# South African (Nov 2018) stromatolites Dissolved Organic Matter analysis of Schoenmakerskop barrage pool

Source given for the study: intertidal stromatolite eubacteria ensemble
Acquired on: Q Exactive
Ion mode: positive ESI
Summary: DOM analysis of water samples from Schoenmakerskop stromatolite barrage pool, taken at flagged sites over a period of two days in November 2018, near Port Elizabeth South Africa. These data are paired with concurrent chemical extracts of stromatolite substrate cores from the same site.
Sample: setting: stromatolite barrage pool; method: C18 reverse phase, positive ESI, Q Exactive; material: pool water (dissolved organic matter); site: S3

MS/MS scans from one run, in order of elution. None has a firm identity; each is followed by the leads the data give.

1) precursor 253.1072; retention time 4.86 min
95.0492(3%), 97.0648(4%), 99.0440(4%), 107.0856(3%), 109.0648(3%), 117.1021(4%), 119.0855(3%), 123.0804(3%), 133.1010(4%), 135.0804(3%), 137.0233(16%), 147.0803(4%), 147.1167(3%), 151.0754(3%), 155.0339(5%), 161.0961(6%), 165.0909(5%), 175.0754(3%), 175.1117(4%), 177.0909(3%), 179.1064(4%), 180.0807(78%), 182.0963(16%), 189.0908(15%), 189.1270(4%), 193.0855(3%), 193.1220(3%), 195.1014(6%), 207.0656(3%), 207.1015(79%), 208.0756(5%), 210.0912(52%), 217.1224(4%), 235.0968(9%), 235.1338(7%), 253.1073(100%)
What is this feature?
Ion C13H17O5+, likely [M+H]+ of C13H16O5; structure open.

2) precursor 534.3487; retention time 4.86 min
83.0491(5%) <C5H7O+>, 86.0965(4%), 87.0441(11%) <C4H7O2+>, 89.0597(82%) <C4H9O2+>, 95.0491(6%) <C6H7O+>, 97.0649(5%) <C6H9O+>, 99.0441(6%) <C5H7O2+>, 103.0753(100%) <C5H11O2+ (*CCOCCOC)>, 107.0855(4%), 109.0649(6%) <C7H9O+>, 111.0439(6%) <C6H7O2+>, 113.0595(4%) <C6H9O2+>, 119.0854(4%) <C9H11+>, 121.0647(4%) <C8H9O+>, 123.0803(5%), 125.0599(5%) <C7H9O2+>, 133.0858(59%), 136.0756(4%), 139.0754(6%) <C8H11O2+>, 147.1015(35%) <C7H15O3+ (*CCOCCOCCOC)>, 149.0962(4%) <C10H13O+>, 151.0755(5%) <C9H11O2+>, 153.0909(4%) <C9H13O2+>, 163.0753(4%) <C10H11O2+>, 165.0909(5%) <C10H13O2+>, 167.0703(4%) <C9H11O3+>, 171.1160(4%), 173.0957(4%) <C12H13O+>, 177.1123(21%) <C8H17O4+>, 189.0902(5%) <C12H13O2+>, 191.0695(4%) <C11H11O3+>, 197.0955(5%) <C14H13O+>, 201.0899(4%), 516.1946(7%), 517.1790(6%), 517.3207(11%) <C23H49O12+ loss of NH3>
What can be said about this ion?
[M+NH4]+ of C23H48O12, probably COCCOCCOCCOCCOCCOCCOCCOCCOCCOCCOCCO. Class: Organooxygen compounds.
Ranked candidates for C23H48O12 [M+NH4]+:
- 0.74 COCCOCCOCCOCCOCCOCCOCCOCCOCCOCCOCCO
- 0.26 something else

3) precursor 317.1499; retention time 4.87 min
93.0697(3%), 95.0490(5%) <C6H7O+>, 99.0441(4%), 107.0855(3%), 109.0649(4%), 111.0802(3%), 119.0853(3%), 121.0649(3%), 123.0805(4%), 133.1011(3%), 135.0801(3%), 145.1012(3%), 149.0957(3%), 157.1008(4%), 159.1171(3%), 161.0961(4%), 165.0909(3%), 173.0959(3%), 180.0807(4%), 181.0844(4%), 210.0909(3%), 211.0943(4%), 254.0782(4%), 254.1028(3%), 255.0840(5%), 257.1266(5%), 264.1316(3%), 271.1066(6%), 271.1391(5%), 282.1420(4%), 285.1234(100%) <C16H17N2O3+ loss of CH4O>, 299.1008(11%), 299.1375(10%), 299.1732(6%), 300.1581(3%), 317.1501(88%) <C17H21N2O4+ precursor>
What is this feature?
Ion C17H21N2O4+, likely [M+H]+ of C17H20N2O4; structure open.

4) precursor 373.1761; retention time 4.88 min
81.0700(2%) <C6H9+>, 93.0699(2%) <C7H9+>, 95.0491(3%) <C6H7O+>, 97.0648(2%) <C6H9O+>, 99.0439(3%) <C5H7O2+>, 107.0854(2%) <C8H11+>, 109.0648(3%) <C7H9O+>, 119.0853(2%) <C9H11+>, 121.0647(6%) <C8H9O+>, 123.0803(3%), 135.0801(2%) <C9H11O+>, 137.0598(2%) <C8H9O2+>, 145.1015(2%) <C11H13+>, 147.0807(3%) <C10H11O+>, 148.0761(2%) <C9H10NO+>, 157.1006(2%) <C12H13+>, 159.0796(2%) <C11H11O+>, 161.0959(2%) <C11H13O+>, 165.0910(2%) <C10H13O2+>, 201.0545(3%) <C12H9O3+>, 225.1266(2%) <C16H17O+>, 267.1044(2%), 267.1344(2%) <C13H19N2O4+>, 281.1149(2%), 285.1187(2%), 299.1308(2%), 313.1154(2%), 320.1566(2%), 327.1268(3%), 327.1660(3%), 329.1893(2%), 338.1342(2%), 355.1255(6%), 355.1636(7%), 355.2172(3%), 373.1763(100%) <C20H25N2O5+ precursor>
Identity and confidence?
Ion C20H25N2O5+, likely [M+H]+ of C20H24N2O5; structure open.
Ranked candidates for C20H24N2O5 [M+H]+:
- 0.06 Medroxalol, CC(CCc1ccc2c(c1)OCO2)NCC(O)c1ccc(O)c(C(N)=O)c1
- 0.04 COc1ccccc1CCCNCC(O)c1ccc(O)c2c1OCC(=O)N2
- 0.90 something else

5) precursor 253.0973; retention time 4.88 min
100.0756(8%), 111.0804(3%), 117.1021(12%), 120.0443(3%), 169.1222(3%), 180.0806(100%) <C13H10N+ loss of C2H3NO2>, 181.0881(3%), 182.0963(20%) <C13H12N+ loss of C2HNO2>, 185.1647(4%), 189.0907(2%), 193.1219(3%), 195.1013(8%), 207.0652(4%), 207.1017(5%), 208.0757(7%) <C14H10NO+ loss of CH3NO>, 210.0912(75%) <C14H12NO+ loss of HNCO>, 217.0860(5%), 235.0964(6%), 235.1330(4%), 236.0701(2%), 253.0990(17%) <C15H13N2O2+ precursor>
Identity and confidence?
Tentatively Oxcarbazepine, NC(=O)N1c2ccccc2CC(=O)c2ccccc21 (C15H12N2O2, [M+H]+). Class: Benzazepines.
Ranked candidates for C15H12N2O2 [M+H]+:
- 0.58 Oxcarbazepine, NC(=O)N1c2ccccc2CC(=O)c2ccccc21
- 0.19 Carbamazepine-10,11-epoxide, NC(=O)N1c2ccccc2C2OC2c2ccccc21
- 0.23 something else

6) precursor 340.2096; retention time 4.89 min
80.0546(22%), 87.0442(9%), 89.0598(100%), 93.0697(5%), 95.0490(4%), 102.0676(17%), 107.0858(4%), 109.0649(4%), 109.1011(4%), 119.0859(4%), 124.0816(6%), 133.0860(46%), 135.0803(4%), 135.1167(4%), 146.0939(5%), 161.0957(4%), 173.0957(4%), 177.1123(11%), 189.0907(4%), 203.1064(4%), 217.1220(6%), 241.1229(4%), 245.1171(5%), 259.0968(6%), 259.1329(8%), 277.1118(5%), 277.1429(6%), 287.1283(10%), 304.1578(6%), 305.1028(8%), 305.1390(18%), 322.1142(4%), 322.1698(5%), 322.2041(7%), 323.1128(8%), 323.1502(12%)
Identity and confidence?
Low-mass fragments fit 89.0598 C4H9O2+, 87.0442 C4H7O2+. Commonly read as 89.0598 (polyethylene glycol unit), though other structures fit.

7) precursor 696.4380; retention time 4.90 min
87.0442(17%) <C4H7O2+>, 89.0598(100%) <C4H9O2+ (*CCOCCO)>, 107.0704(3%), 117.0908(2%), 131.0703(5%) <C6H11O3+>, 133.0859(65%), 175.0966(4%), 177.1121(19%) <C8H17O4+ (*CCOCCOCCOCCO)>, 221.1382(3%), 679.4107(3%)
Annotation?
[M+NH4]+ of C30H62O16, probably HO-PEG15-OH, OCCOCCOCCOCCOCCOCCOCCOCCOCCOCCOCCOCCOCCOCCOCCO. Class: Organooxygen compounds.
Ranked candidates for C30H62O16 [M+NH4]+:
- 0.89 HO-PEG15-OH, OCCOCCOCCOCCOCCOCCOCCOCCOCCOCCOCCOCCOCCOCCOCCO
- 0.11 something else

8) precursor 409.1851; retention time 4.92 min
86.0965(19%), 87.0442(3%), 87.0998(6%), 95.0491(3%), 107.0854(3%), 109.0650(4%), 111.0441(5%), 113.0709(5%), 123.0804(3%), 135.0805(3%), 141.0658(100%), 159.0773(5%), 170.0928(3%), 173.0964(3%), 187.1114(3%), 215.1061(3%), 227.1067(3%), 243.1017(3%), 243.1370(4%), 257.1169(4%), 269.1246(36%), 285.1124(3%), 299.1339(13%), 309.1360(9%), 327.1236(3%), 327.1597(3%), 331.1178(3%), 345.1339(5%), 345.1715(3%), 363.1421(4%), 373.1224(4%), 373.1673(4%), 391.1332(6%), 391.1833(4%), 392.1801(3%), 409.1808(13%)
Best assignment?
Low-mass fragments fit 141.0658 C6H9N2O2+, 113.0709 C5H9N2O+, 86.0965 C5H12N+. Commonly read as 86.0965 (leucine or isoleucine immonium), though other structures fit.

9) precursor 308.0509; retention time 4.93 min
93.0698(4%), 95.0491(3%), 95.0854(3%), 124.0393(17%) <C6H6NO2+>, 138.0549(6%) <C7H8NO2+>, 138.0912(3%), 152.0262(31%) <C8H7ClN+>, 152.0705(5%) <C8H10NO2+>, 164.0704(8%) <C9H10NO2+>, 165.0741(8%) <C10H13S+>, 169.0051(15%) <C8H6ClO2+ (*C(C(=O)O)c1ccccc1Cl)>, 170.0366(16%) <C8H9ClNO+>, 180.0652(3%), 198.0316(100%) <C9H9ClNO2+>, 203.1070(3%), 216.1009(4%), 220.1326(6%), 230.1185(3%), 234.1484(5%), 244.0958(3%), 244.1332(18%), 245.1151(3%), 246.1488(5%), 248.0918(4%), 248.1266(5%), 262.1095(4%), 262.1444(8%), 264.0770(9%), 272.1295(6%), 273.0782(3%), 276.1236(5%), 290.1030(8%), 290.1404(19%), 290.1780(7%), 291.1252(4%), 308.0510(24%) <C15H15ClNO2S+ precursor>
Which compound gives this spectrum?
[M+H]+ of C15H14ClNO2S, probably Clopidogrel carboxylic acid, O=C(O)C(c1ccccc1Cl)N1CCc2sccc2C1. Class: Carboxylic acids and derivatives.
Ranked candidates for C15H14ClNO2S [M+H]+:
- 0.82 Clopidogrel carboxylic acid, O=C(O)C(c1ccccc1Cl)N1CCc2sccc2C1
- 0.18 something else

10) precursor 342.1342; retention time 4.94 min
86.0965(2%) <C5H12N+>, 95.0493(2%) <C6H7O+>, 99.0439(2%) <C5H7O2+>, 109.0649(2%) <C7H9O+>, 119.0853(2%) <C9H11+>, 123.0803(2%), 149.0964(2%) <C10H13O+>, 151.0755(2%) <C9H11O2+>, 164.0701(2%) <C9H10NO2+>, 187.1117(2%) <C13H15O+>, 191.1070(2%) <C12H15O2+>, 192.0651(3%) <C10H10NO3+>, 219.1015(2%) <C13H15O3+>, 233.1169(2%) <C14H17O3+>, 247.0969(2%) <C14H15O4+ loss of C5H5NO>, 251.1175(2%), 261.1125(3%) <C15H17O4+ loss of C4H3NO>, 261.1485(2%), 265.1073(2%) <C14H17O5+ loss of C5H3N>, 271.1330(2%) <C17H19O3+ loss of C2HNO2>, 279.1205(4%), 281.1048(4%) <C17H15NO3+•>, 289.1071(3%) <C16H17O5+ loss of C3H3N>, 289.1433(4%), 296.1723(2%), 298.1081(2%) <C17H16NO4+ loss of C2H4O>, 307.1174(7%), 307.1540(5%), 324.0909(2%), 324.1260(3%), 324.1625(3%), 325.1278(5%), 325.1635(2%), 326.1022(3%) <C18H16NO5+ loss of CH4>, 327.1100(5%) <C18H17NO5+•>, 342.1342(100%) <C19H20NO5+ precursor>
What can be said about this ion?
Best ion formula, uncertain: C19H20NO5+.

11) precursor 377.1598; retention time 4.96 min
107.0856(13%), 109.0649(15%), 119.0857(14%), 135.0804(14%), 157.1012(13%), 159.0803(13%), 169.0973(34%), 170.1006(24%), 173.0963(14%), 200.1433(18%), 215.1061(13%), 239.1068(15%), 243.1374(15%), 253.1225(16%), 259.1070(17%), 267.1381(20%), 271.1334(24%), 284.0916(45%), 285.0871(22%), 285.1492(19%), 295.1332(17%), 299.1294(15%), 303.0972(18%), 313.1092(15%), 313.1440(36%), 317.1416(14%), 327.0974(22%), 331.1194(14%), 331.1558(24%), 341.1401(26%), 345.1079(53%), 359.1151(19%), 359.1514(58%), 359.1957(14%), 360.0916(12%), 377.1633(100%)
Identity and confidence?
Neutral losses: CH2O2 + H2O to 313.1440, C6H10O5 to 215.1061. Low-mass fragments fit 169.0973 C8H13N2O2+, 157.1012 C12H13+, 135.0804 C9H11O+, 119.0857 C9H11+, 109.0649 C7H9O+, 107.0856 C8H11+.

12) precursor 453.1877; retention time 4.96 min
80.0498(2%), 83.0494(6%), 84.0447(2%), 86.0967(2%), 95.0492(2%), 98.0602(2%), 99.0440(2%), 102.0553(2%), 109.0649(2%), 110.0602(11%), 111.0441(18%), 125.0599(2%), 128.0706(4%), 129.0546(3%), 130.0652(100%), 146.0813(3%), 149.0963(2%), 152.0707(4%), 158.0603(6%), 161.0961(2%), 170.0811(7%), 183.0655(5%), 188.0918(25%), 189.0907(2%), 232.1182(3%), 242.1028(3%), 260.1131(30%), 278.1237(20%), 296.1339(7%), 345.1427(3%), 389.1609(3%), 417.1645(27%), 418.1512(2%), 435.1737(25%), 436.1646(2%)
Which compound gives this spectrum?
Formula candidates: C21H29N2O9+ (90% of fragment height). The first would be C21H28N2O9 as [M+H]+. If C21H29N2O9+: main product ions: 417.1645 C21H25N2O7+, 296.1339 C11H22NO8+, 278.1237 C11H20NO7+, 260.1131 C11H18NO6+, 188.0918 C8H14NO4+, 183.0655 C9H11O4+, 170.0811 C8H12NO3+, 158.0603 C10H8NO+, 152.0707 C8H10NO2+, 130.0652 C9H8N+, 128.0706 C6H10NO2+, 111.0441 C6H7O2+, 110.0602 C6H8NO+, 83.0494 C5H7O+.

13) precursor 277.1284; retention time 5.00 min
87.0442(100%) <C4H7O2+>, 105.0547(26%) <C4H9O3+>, 155.0703(12%) <C8H11O3+>, 173.0809(8%) <C8H13O4+>, 191.0914(4%)
What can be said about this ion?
Tentatively 3R-[3R-(3R-Hydroxybutyryloxy)-butyryloxy)buteric acid, CC(O)CC(=O)OC(C)CC(=O)OC(C)CC(=O)O (C12H20O7, [M+H]+).
Ranked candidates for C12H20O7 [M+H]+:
- 0.54 3R-[3R-(3R-Hydroxybutyryloxy)-butyryloxy)buteric acid, CC(O)CC(=O)OC(C)CC(=O)OC(C)CC(=O)O
- 0.46 something else

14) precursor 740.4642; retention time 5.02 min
87.0442(18%) <C4H7O2+>, 89.0597(100%) <C4H9O2+ (*CCOCCO)>, 131.0702(5%) <C6H11O3+>, 133.0859(64%), 175.0965(4%), 177.1121(19%) <C8H17O4+ (*CCOCCOCCOCCO)>, 221.1381(2%), 723.4364(2%)
Annotation?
[M+NH4]+ of C32H66O17, probably HO-PEG16-OH, OCCOCCOCCOCCOCCOCCOCCOCCOCCOCCOCCOCCOCCOCCOCCOCCO. Class: Organooxygen compounds.
Ranked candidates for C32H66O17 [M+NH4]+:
- 0.84 HO-PEG16-OH, OCCOCCOCCOCCOCCOCCOCCOCCOCCOCCOCCOCCOCCOCCOCCOCCO
- 0.16 something else

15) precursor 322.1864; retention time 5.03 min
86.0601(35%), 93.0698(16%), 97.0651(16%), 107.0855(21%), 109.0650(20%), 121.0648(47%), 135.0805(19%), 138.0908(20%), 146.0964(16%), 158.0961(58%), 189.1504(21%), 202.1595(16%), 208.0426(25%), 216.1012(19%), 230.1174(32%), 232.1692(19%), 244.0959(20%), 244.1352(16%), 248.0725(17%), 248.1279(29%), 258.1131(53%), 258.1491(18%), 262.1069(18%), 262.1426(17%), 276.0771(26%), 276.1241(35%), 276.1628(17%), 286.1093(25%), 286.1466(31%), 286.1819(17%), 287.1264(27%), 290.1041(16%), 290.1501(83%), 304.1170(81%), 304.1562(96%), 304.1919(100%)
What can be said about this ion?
Best ion formula, uncertain: C14H28NO7+. The call may need more than this one scan.

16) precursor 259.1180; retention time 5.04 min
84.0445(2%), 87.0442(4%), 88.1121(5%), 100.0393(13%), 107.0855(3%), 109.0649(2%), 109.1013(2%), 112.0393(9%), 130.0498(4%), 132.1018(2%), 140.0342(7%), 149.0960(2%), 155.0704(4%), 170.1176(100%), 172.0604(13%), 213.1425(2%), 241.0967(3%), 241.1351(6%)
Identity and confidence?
The ion is C12H19O6+. A better scan would help confirm this.
